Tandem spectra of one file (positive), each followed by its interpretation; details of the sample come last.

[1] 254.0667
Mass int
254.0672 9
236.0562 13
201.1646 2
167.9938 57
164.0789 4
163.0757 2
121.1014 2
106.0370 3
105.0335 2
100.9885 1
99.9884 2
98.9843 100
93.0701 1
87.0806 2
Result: The ion is C12H16NOS2+. This scan alone may not settle the call. Much of the strong signal is not assigned to this ion. Observed at 558 s.

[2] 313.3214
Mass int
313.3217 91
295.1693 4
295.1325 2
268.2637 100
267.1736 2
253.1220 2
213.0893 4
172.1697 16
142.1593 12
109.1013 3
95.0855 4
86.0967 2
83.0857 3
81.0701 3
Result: Tentatively N-[3-(dimethylamino)propyl]tetradecanamide, CCCCCCCCCCCCCC(=O)NCCCN(C)C or a related isomer (C19H40N2O, [M+H]+). Class: Fatty Acyls. Observed at 559 s.
Assigned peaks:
  95.0855 = C7H11+
  142.1593 = C9H20N+
  172.1697 = C10H22NO+
  268.2637 = C17H34NO+ loss of C2H7N
  313.3217 = precursor
Structure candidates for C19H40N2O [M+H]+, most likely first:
  N-[3-(dimethylamino)propyl]tetradecanamide, CCCCCCCCCCCCCC(=O)NCCCN(C)C 60%
  not listed 40%

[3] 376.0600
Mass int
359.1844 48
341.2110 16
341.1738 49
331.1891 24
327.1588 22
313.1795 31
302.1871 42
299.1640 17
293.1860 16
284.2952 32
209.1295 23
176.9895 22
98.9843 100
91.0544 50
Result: Small ions: 91.0544 C7H7+. Often a marker: 91.0544 (benzyl or tropylium); isomers are possible. No confident formula. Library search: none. Observed at 560 s.

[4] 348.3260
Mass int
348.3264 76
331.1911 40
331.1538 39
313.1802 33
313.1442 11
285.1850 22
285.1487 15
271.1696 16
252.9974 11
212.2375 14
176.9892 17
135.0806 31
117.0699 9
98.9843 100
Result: Tentative composition C23H42NO+. This scan alone may not settle the call. Much of the strong signal is not assigned to this ion. Observed at 560 s.

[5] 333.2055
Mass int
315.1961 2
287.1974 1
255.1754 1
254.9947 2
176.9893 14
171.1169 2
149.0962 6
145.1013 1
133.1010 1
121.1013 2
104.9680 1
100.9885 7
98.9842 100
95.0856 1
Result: Tentative composition C20H29O4+. This scan alone may not settle the call. Much of the strong signal is not assigned to this ion. Observed at 562 s.

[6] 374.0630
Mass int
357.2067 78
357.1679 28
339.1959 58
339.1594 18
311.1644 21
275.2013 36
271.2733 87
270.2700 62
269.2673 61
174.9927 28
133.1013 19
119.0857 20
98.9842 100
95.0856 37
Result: Small ions: 133.1013 C10H13+, 119.0857 C9H11+, 95.0856 C7H11+. No confident formula. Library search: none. Observed at 563 s.

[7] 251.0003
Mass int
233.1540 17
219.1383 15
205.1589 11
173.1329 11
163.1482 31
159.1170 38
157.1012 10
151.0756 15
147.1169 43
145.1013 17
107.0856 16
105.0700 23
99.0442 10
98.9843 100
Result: Tentative composition C6H14Cl2O4P+. Much of the strong signal is not assigned to this ion. Observed at 564 s.

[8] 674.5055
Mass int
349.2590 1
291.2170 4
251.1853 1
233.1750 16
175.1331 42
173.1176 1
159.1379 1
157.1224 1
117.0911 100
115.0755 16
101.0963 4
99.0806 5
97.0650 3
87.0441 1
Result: [M+NH4]+ of C33H68O12, probably PPG (11), CC(O)COC(C)COC(C)COC(C)COC(C)COC(C)COC(C)COC(C)COC(C)COC(C)COC(C)CO. Class: Organooxygen compounds. Observed at 565 s.
Assigned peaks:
  99.0806 = C6H11O+
  101.0963 = C6H13O+
  115.0755 = C6H11O2+
  117.0911 = C6H13O2+
  175.1331 = C9H19O3+
  233.1750 = C12H25O4+
Structure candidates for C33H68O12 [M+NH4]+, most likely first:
  PPG (11), CC(O)COC(C)COC(C)COC(C)COC(C)COC(C)COC(C)COC(C)COC(C)COC(C)COC(C)CO 71%
  not listed 29%

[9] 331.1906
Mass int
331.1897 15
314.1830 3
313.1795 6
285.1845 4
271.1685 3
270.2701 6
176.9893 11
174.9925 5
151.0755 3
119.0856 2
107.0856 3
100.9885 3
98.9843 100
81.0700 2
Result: The ion is C20H27O4+. Much of the strong signal is not assigned to this ion. Observed at 567 s.

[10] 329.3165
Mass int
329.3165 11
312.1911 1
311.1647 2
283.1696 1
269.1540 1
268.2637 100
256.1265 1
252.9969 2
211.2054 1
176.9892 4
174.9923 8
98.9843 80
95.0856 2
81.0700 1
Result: Tentatively N,N-dimethyl-3-(tetradecanoylamino)propan-1-amine oxide, CCCCCCCCCCCCCC(=O)NCCC[N+](C)(C)[O-] or a related isomer (C19H40N2O2, [M+H]+). Observed at 569 s.
Assigned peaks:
  268.2637 = C17H34NO+ loss of C2H7NO
  329.3165 = precursor
Structure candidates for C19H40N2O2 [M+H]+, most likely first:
  N,N-dimethyl-3-(tetradecanoylamino)propan-1-amine oxide, CCCCCCCCCCCCCC(=O)NCCC[N+](C)(C)[O-] 70%
  not listed 30%

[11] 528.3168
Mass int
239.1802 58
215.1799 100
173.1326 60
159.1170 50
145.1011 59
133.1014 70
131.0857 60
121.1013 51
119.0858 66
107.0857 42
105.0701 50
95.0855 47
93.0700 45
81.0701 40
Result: Tentative composition C27H46NO9+. Observed at 572 s.
Assigned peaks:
  81.0701 = C6H9+
  93.0700 = C7H9+
  95.0855 = C7H11+
  105.0701 = C8H9+
  107.0857 = C8H11+
  119.0858 = C9H11+
  121.1013 = C9H13+
  131.0857 = C10H11+
  133.1014 = C10H13+
  145.1011 = C11H13+
  159.1170 = C12H15+
  173.1326 = C13H17+
  215.1799 = C16H23+
  239.1802 = C18H23+

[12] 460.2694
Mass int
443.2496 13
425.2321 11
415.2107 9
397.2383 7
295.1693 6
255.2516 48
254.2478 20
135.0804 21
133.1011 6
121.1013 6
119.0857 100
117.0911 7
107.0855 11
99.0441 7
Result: Tentative composition C26H38NO6+. This scan alone may not settle the call. Observed at 575 s.
Assigned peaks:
  99.0441 = C5H7O2+
  107.0855 = C8H11+
  117.0911 = C6H13O2+
  119.0857 = C9H11+
  121.1013 = C9H13+
  133.1011 = C10H13+
  135.0804 = C9H11O+
  254.2478 = C16H32NO+
  295.1693 = C20H23O2+
  397.2383 = C25H33O4+ loss of CH5NO2
  415.2107 = C24H31O6+ loss of C2H7N
  425.2321 = C26H33O5+ loss of H2O + NH3

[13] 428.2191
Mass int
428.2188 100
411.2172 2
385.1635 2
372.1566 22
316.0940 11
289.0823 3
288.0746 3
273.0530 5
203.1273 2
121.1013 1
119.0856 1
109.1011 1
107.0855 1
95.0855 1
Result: Likely metal adduct ion. Observed at 575 s.

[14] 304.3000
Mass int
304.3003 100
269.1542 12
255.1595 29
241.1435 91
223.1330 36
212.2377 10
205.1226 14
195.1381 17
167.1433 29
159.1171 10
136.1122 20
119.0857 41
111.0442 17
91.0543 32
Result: The ion is C21H38N+. Much of the strong signal is not assigned to this ion. Observed at 576 s.

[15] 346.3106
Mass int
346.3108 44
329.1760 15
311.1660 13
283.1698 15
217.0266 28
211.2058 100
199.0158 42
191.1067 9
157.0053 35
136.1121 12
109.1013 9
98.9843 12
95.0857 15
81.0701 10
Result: Tentative composition C23H40NO+. This scan alone may not settle the call. Observed at 577 s.

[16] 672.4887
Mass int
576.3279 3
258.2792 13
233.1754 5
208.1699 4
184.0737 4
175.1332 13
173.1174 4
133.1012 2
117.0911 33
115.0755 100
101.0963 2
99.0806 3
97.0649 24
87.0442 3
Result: Ion C33H70NO12+, likely [M+NH4]+ of C33H66O12; structure open. Observed at 578 s.
Assigned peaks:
  97.0649 = C6H9O+
  115.0755 = C6H11O2+
  117.0911 = C6H13O2+
  175.1332 = C9H19O3+
  208.1699 = C13H22NO+
  233.1754 = C12H25O4+
  258.2792 = C16H36NO+
Structure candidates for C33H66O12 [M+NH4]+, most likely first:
  CC(O)COC(C)COC(C)COC(C)COC(C)COC(C)COC(C)COC(C)COC(C)COC(C)COCC1CO1 (in silico) 13%
  not listed 87%

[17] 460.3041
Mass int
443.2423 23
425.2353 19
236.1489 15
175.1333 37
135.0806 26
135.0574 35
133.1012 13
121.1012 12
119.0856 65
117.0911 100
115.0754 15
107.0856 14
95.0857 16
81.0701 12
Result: Small ions: 135.0806 C9H11O+, 133.1012 C10H13+, 121.1012 C9H13+, 119.0856 C9H11+, 117.0911 C6H13O2+, 115.0754 C6H11O2+, 107.0856 C8H11+, 95.0857 C7H11+, 81.0701 C6H9+. No confident formula. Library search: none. Observed at 579 s.

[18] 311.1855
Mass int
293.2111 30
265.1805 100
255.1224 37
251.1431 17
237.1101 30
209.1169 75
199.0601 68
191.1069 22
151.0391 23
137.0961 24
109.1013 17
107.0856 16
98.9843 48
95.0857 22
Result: Ion C17H27O5+, likely [M+H]+ of C17H26O5; structure open. Observed at 581 s.
Assigned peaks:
  95.0857 = C7H11+
  107.0856 = C8H11+
  109.1013 = C8H13+
  137.0961 = C9H13O+
  151.0391 = C8H7O3+
  191.1069 = C12H15O2+
  199.0601 = C9H11O5+
  209.1169 = C12H17O3+
  255.1224 = C13H19O5+ loss of C4H8
  265.1805 = C16H25O3+ loss of CH2O2

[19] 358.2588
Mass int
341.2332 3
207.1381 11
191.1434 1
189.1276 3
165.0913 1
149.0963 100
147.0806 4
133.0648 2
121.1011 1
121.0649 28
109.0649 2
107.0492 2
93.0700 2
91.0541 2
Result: Tentative composition C19H36NO5+. This scan alone may not settle the call. Observed at 581 s.
Assigned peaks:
  121.0649 = C8H9O+
  149.0963 = C10H13O+

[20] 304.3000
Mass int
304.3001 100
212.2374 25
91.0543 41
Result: [M]+ of C21H38N: Benzododecinium, CCCCCCCCCCCC[N+](C)(C)Cc1ccccc1, or an isomer much like it. Class: Benzene and substituted derivatives. Observed at 582 s.
Assigned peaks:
  91.0543 = C7H7+
  212.2374 = C14H30N+ loss of C7H8
  304.3001 = precursor
Structure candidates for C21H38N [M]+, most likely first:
  Benzododecinium, CCCCCCCCCCCC[N+](C)(C)Cc1ccccc1 97%
  not listed 3%

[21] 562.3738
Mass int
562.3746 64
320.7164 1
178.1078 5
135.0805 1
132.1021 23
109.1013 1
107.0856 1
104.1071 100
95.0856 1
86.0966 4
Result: Tentatively LDGCC 22:6, CCC=CCC=CCC=CCC=CCC=CCC=CCCC(=O)OCC(O)COC(OCC[N+](C)(C)C)C(=O)[O-] or a related isomer (C32H51NO7, [M+H]+). Observed at 583 s.
Assigned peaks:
  86.0966 = C5H12N+
  104.1071 = C5H14NO+
  132.1021 = C6H14NO2+
  178.1078 = C7H16NO4+
  562.3746 = precursor
Structure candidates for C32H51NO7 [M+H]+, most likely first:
  LDGCC 22:6, CCC=CCC=CCC=CCC=CCC=CCC=CCCC(=O)OCC(O)COC(OCC[N+](C)(C)C)C(=O)[O-] 67%
  CCC=CCC=CCC=CCC=CCC=CCC=CCCC(=O)OC(CO)COC(OCC[N+](C)(C)C)C(=O)[O-] (in silico) 3%
  not listed 30%

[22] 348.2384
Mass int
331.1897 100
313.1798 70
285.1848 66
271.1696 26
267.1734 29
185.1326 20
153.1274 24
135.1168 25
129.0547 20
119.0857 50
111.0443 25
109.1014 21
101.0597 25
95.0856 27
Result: Ion C17H34NO6+, likely [M+NH4]+ of C17H30O6; structure open. Observed at 583 s.
Assigned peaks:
  95.0856 = C7H11+
  101.0597 = C5H9O2+
  109.1014 = C8H13+
  111.0443 = C6H7O2+
  119.0857 = C9H11+
  129.0547 = C6H9O3+
  135.1168 = C10H15+
  153.1274 = C10H17O+
  185.1326 = C14H17+

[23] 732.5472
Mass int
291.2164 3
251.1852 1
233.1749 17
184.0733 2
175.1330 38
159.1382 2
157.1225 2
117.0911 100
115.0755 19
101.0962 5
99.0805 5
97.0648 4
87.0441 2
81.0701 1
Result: [M+NH4]+ of C36H74O13, probably PPG (12), CC(O)COC(C)COC(C)COC(C)COC(C)COC(C)COC(C)COC(C)COC(C)COC(C)COC(C)COC(C)CO. Class: Organooxygen compounds. Observed at 585 s.
Assigned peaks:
  99.0805 = C6H11O+
  101.0962 = C6H13O+
  115.0755 = C6H11O2+
  117.0911 = C6H13O2+
  175.1330 = C9H19O3+
  233.1749 = C12H25O4+
Structure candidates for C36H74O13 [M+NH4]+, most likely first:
  PPG (12), CC(O)COC(C)COC(C)COC(C)COC(C)COC(C)COC(C)COC(C)COC(C)COC(C)COC(C)COC(C)CO 89%
  not listed 11%

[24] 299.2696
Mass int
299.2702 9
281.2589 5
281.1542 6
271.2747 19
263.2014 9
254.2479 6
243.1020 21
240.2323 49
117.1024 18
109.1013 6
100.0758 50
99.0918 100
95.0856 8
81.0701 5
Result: Ion C17H35N2O2+, likely [M+H]+ of C17H34N2O2; structure open. Observed at 588 s.
Assigned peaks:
  81.0701 = C6H9+
  95.0856 = C7H11+
  99.0918 = C5H11N2+
  100.0758 = C5H10NO+
  109.1013 = C8H13+
  117.1024 = C5H13N2O+
  240.2323 = C15H30NO+ loss of C2H5NO
  254.2479 = C16H32NO+ loss of CH3NO
  271.2747 = C16H35N2O+ loss of CO
  281.2589 = C17H33N2O+ loss of H2O
  299.2702 = precursor

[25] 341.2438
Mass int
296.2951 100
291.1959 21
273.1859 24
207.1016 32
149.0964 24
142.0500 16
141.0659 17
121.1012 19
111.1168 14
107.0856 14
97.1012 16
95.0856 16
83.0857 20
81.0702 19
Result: Tentative composition C18H33N2O4+. This spectrum alone may not be enough to confirm it. Observed at 589 s.
Assigned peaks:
  81.0702 = C6H9+
  83.0857 = C6H11+
  95.0856 = C7H11+
  97.1012 = C7H13+
  107.0856 = C8H11+
  111.1168 = C8H15+
  121.1012 = C9H13+
  141.0659 = C6H9N2O2+
  142.0500 = C6H8NO3+
  149.0964 = C10H13O+

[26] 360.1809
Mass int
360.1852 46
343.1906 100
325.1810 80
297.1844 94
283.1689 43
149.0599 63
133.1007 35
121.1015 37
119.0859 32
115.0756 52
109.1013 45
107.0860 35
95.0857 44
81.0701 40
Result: The ion is C20H26NO5+. Observed at 591 s.
Assigned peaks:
  81.0701 = C6H9+
  95.0857 = C7H11+
  107.0860 = C8H11+
  109.1013 = C8H13+
  115.0756 = C6H11O2+
  119.0859 = C9H11+
  121.1015 = C9H13+
  133.1007 = C10H13+
  149.0599 = C9H9O2+
  283.1689 = C19H23O2+ loss of CH3NO3
  360.1852 = precursor

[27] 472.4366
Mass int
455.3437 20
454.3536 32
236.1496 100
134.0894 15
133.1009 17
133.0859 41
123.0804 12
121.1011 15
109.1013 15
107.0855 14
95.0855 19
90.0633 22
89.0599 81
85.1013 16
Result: Small ions: 133.1009 C10H13+, 133.0859 C6H13O3+, 123.0804 C8H11O+, 121.1011 C9H13+, 109.1013 C8H13+, 107.0855 C8H11+, 95.0855 C7H11+, 89.0599 C4H9O2+, 85.1013 C6H13+. Often a marker: 133.0859 (polyethylene glycol unit), 89.0599 (polyethylene glycol unit); isomers are possible. No confident formula. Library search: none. Observed at 592 s.

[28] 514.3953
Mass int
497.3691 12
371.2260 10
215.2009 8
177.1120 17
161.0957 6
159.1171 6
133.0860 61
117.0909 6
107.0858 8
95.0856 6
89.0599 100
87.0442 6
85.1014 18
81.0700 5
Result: Tentatively CCCCCCCCCOCCOCCOCCOCCOCCOCCOCCOCCO or a related isomer (C25H52O9, [M+NH4]+). Class: Organooxygen compounds. Observed at 592 s.
Assigned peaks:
  81.0700 = C6H9+
  85.1014 = C6H13+
  87.0442 = C4H7O2+
  89.0599 = C4H9O2+
  95.0856 = C7H11+
  107.0858 = C8H11+
  117.0909 = C6H13O2+
  133.0860 = C6H13O3+
  159.1171 = C12H15+
  161.0957 = C11H13O+
  177.1120 = C8H17O4+
  215.2009 = C13H27O2+
  497.3691 = C25H53O9+ loss of NH3
Structure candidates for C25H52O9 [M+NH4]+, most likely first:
  CCCCCCCCCOCCOCCOCCOCCOCCOCCOCCOCCO 27%
  not listed 73%

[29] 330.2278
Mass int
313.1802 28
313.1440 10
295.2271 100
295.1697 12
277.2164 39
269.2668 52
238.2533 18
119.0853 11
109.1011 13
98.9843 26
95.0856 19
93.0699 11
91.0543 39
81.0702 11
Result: Ion C17H32NO5+, likely [M+NH4]+ of C17H28O5; structure open. Much of the strong signal is not assigned to this ion. Observed at 593 s.

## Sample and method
Source given for the study: Ocean Environmental Samples
Acquired on: Q Exactive
This injection: method: Q Exactive
Data set: 220420 EcoHABMBARI0421 EnvMetabOrbi
MassIVE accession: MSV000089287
